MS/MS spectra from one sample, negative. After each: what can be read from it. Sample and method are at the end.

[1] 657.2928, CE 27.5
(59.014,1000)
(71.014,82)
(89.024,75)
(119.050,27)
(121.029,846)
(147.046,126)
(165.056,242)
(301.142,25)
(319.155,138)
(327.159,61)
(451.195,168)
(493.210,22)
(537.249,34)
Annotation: Fragments with one fitting formula: 89.024 C3H5O3-, 71.014 C3H3O2-, 59.014 C2H3O2-. Candidate ion formulas, none certain: C36H41N4O8- 0.25.

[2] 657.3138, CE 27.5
(59.014,1000) = C2H3O2-
(71.014,124) = C3H3O2-
(89.024,131) = C3H5O3-
(101.024,101) = C4H5O3-
(113.024,62) = C5H5O3-
(119.035,69) = C4H7O4-
(161.046,20)
(179.056,52) = C6H11O6-
(299.165,64) = C19H23O3-
(417.229,21)
(429.229,60) = C25H33O6-
(459.239,342) = C26H35O7-
(537.271,153) = C28H41O10-
Annotation: Best ion formula, uncertain: C32H49O14-.

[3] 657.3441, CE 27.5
(59.014,87) = C2H3O2-
(121.029,26)
(165.055,25)
(312.137,279) = C19H20O4-•
(327.160,1000) = C20H23O4-
(328.164,32)
(329.175,207) = C20H25O4-
Annotation: Best ion formula, uncertain: C40H49O8-. Class: Prenol lipids.

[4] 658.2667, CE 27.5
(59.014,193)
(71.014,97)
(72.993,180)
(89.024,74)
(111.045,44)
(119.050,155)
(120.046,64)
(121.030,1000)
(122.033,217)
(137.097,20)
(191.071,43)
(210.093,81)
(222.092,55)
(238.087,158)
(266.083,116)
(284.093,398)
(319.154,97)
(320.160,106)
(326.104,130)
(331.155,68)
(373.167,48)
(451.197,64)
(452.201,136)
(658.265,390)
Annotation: Candidate ion formulas, none certain: C37H40NO10- 0.73. If right, neutral C37H41NO10, [M-H]-. If C37H40NO10-: main product ions: 451.197 C23H31O9-, 373.167 C21H25O6-, 331.155 C19H23O5-, 326.104 C18H16NO5-, 319.154 C18H23O5-, 284.093 C16H14NO4-, 266.083 C16H12NO3-, 238.087 C15H12NO2-, 222.092 C15H12NO-, 210.093 C14H12NO-, 191.071 C11H11O3-, 121.030 C7H5O2-, 120.046 C7H6NO-, 119.050 C8H7O-, 111.045 C6H7O2-, 89.024 C3H5O3-, 72.993 C2HO3-, 71.014 C3H3O2-, 59.014 C2H3O2-.

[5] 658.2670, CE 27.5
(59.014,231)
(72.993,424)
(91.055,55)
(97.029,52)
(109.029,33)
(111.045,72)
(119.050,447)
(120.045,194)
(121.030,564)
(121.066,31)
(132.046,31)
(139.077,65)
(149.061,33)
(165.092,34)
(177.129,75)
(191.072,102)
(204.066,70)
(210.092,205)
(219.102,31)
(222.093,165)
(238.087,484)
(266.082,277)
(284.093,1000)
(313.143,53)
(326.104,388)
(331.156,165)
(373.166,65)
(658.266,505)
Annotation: Fragments with one fitting formula: 139.077 C8H11O2-, 111.045 C6H7O2-, 91.055 C7H7-, 72.993 C2HO3-, 59.014 C2H3O2-. Candidate ion formulas, none certain: C37H40NO10- 0.32.

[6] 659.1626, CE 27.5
(71.014,158) = C3H3O2-
(115.004,61) = C4H3O4-
(147.045,34)
(149.024,100) = C8H5O3-
(164.048,426) = C9H8O3-•
(179.072,66) = C10H11O3-
(208.038,89)
(223.061,1000) = C11H11O5-
(339.071,111) = C15H15O9-
(596.137,32)
Annotation: Best ion formula, uncertain: C31H31O16-.

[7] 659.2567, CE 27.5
(167.071,1000) = C9H11O3-
(329.124,247) = C15H21O8-
Annotation: Best ion formula, uncertain: C30H43O16-.

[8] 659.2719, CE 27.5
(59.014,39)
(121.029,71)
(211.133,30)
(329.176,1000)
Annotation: Candidate ion formulas, none certain: C35H39N4O9- 0.25.

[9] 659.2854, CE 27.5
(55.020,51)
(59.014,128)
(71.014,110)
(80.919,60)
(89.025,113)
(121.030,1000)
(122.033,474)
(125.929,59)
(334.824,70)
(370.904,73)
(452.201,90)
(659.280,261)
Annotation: Fragments with one fitting formula: 89.025 C3H5O3-, 71.014 C3H3O2-, 59.014 C2H3O2-.

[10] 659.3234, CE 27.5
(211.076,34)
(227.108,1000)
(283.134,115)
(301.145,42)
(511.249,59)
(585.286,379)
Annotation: Candidate ion formulas, none certain: C39H47O9- 0.69. If right, neutral C39H48O9, [M-H]-. If C39H47O9-: assigned ions: 585.286 C36H41O7-, 511.249 C33H35O5-, 301.145 C18H21O4-, 283.134 C18H19O3-, 227.108 C15H15O2-.

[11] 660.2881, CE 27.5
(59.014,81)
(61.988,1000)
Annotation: Fragments with one fitting formula: 59.014 C2H3O2-. Candidate ion formulas, none certain: C30H46NO15- 0.75.

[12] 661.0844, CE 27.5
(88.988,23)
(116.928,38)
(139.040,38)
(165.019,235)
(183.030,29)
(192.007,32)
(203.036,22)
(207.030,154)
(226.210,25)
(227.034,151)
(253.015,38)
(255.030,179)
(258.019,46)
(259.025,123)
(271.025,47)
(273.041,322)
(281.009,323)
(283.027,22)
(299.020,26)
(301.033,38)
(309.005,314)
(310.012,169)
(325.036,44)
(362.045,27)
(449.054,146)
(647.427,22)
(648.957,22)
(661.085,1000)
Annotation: Fragments with one fitting formula: 139.040 C7H7O3-.

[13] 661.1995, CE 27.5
(71.014,24)
(108.022,224) = C6H4O2-•
(109.029,173) = C6H5O2-
(151.040,24)
(152.011,497) = C7H4O4-•
(153.019,336) = C7H5O4-
(165.019,27)
(169.051,32)
(315.072,1000) = C13H15O9-
(331.102,25)
Annotation: C28H37O18-; most likely C28H38O18 as [M-H]-. No structure assigned.

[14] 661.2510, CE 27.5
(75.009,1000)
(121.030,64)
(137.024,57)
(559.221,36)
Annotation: Fragments with one fitting formula: 75.009 C2H3O3-. Candidate ion formulas, none certain: C34H37N4O10- 0.09.

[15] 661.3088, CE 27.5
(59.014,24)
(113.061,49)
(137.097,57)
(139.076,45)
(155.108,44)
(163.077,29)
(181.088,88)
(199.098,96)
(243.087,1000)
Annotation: Candidate ion formulas, none certain: C31H49O15- 0.74. If C31H49O15-: main product ions: 243.087 C11H15O6-, 199.098 C10H15O4-, 181.088 C10H13O3-, 155.108 C9H15O2-, 139.076 C8H11O2-, 137.097 C9H13O-, 113.061 C6H9O2-.

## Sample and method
Source given for the study: Taxus wallichiana var. chinensis
Mass spectrometer: Q Exactive
Title: Reference metabolome of Taxus wallichiana var. chinensis, several tissues, redundant spectra removed
